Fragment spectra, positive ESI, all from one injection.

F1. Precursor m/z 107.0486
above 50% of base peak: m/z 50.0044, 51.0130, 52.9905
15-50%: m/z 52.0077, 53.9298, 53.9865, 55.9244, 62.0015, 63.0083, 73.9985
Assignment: Best ion formula, uncertain: C7H7O+. A better scan would help confirm this. Some main peaks are unassigned, so the spectrum may be mixed. Elutes at 49 s.

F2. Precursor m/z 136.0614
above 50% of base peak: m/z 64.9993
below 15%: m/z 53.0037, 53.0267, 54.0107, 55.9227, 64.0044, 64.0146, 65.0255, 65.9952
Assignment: Best ion formula, uncertain: C5H6N5+. Some main peaks are unassigned, so the spectrum may be mixed. Elutes at 49 s.

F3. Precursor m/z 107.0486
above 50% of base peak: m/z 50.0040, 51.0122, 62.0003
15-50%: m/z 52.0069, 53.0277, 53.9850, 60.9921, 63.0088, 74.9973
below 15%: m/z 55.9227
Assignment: Best ion formula, uncertain: C7H7O+. A better scan would help confirm this. Some main peaks are unassigned, so the spectrum may be mixed. Elutes at 49 s.

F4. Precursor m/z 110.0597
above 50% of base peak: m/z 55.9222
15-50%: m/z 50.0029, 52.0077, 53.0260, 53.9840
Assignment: C6H8NO+; most likely C6H7NO as [M+H]+. No structure assigned. Some main peaks are unassigned, so the spectrum may be mixed. Elutes at 50 s.

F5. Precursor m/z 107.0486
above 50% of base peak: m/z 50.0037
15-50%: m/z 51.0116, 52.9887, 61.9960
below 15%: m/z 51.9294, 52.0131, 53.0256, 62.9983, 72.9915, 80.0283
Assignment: Ion formula C7H7O+; adduct and structure open. A better scan would help confirm this. Some main peaks are unassigned, so the spectrum may be mixed. Elutes at 51 s.

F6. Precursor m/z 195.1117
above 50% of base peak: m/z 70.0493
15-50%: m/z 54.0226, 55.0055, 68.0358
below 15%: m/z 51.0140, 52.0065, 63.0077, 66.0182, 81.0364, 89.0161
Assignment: Best ion formula, uncertain: C10H15N2O2+. Some main peaks are unassigned, so the spectrum may be mixed. Elutes at 51 s.

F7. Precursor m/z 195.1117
above 50% of base peak: m/z 70.0642 [C4H8N+]
15-50%: m/z 54.0330 [C3H4N+], 68.0483 [C4H6N+]
below 15%: m/z 50.0171, 51.0217 [C4H3+], 55.9347, 80.0465, 125.0418, 126.0495, 139.0523
Assignment: [M+H]+ of C10H14N2O2; a weak lead is O=C1C2CCCN2C(=O)C2CCCN12 or something close to it. Elutes at 52 s.
Ranked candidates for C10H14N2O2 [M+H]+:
O=C1C2CCCN2C(=O)C2CCCN12, p=0.58
C=CCC1NC(=O)C2CCCN2C1=O, p=0.04
something else, p=0.38

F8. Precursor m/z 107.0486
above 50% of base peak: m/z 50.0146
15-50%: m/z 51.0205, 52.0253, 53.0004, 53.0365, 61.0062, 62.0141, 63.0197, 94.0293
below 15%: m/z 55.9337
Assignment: Ion formula C7H7O+; adduct and structure open. A better scan would help confirm this. Some main peaks are unassigned, so the spectrum may be mixed. Elutes at 52 s.

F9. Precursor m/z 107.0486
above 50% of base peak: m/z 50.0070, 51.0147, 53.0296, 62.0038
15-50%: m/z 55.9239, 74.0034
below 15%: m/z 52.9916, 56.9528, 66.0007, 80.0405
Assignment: Best ion formula, uncertain: C7H7O+. A better scan would help confirm this. Some main peaks are unassigned, so the spectrum may be mixed. Elutes at 54 s.

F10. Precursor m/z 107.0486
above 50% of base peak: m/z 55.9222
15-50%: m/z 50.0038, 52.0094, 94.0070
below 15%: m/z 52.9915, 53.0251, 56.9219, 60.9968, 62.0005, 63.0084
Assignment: Best ion formula, uncertain: C7H7O+. A better scan would help confirm this. Some main peaks are unassigned, so the spectrum may be mixed. Elutes at 55 s.

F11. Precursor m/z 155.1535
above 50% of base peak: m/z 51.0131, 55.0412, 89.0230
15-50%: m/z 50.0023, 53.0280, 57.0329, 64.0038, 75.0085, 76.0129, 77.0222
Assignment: Best ion formula, uncertain: C9H19N2+. A better scan would help confirm this. Some main peaks are unassigned, so the spectrum may be mixed. Elutes at 55 s.

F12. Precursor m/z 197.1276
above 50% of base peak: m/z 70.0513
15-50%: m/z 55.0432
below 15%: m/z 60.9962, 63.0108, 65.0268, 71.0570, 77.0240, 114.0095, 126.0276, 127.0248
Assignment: Best ion formula, uncertain: C10H17N2O2+. Elutes at 55 s.

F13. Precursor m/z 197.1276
above 50% of base peak: m/z 70.0514
15-50%: m/z 77.0251
below 15%: m/z 51.0132, 54.0336 [C3H4N+], 55.0426, 65.0243, 66.0182, 75.0086, 76.0150, 128.0401
Assignment: Best ion formula, uncertain: C10H17N2O2+. Class: Carboxylic acids and derivatives. A better scan would help confirm this. Elutes at 56 s.
Ranked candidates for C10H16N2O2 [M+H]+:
2-(pyrrolidine-1-carbonyl)pyrrolidine-1-carbaldehyde, O=CN1CCCC1C(=O)N1CCCC1, p=0.13
something else, p=0.87

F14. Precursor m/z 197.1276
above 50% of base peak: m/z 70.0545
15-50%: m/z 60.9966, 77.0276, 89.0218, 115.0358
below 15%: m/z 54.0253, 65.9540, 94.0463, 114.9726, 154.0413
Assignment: Best ion formula, uncertain: C10H17N2O2+. A better scan would help confirm this. Some main peaks are unassigned, so the spectrum may be mixed. Elutes at 56 s.

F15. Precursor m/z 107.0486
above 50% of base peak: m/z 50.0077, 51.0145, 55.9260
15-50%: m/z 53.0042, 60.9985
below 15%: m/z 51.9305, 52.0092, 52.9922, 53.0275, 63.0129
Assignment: Best ion formula, uncertain: C7H7O+. Some main peaks are unassigned, so the spectrum may be mixed. Elutes at 57 s.

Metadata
Source: Antarctic bacteria
Mass spectrometer: Agilent QTOF
Sample: treatment: sodium nitroprusside (SNP); medium: M2
Title: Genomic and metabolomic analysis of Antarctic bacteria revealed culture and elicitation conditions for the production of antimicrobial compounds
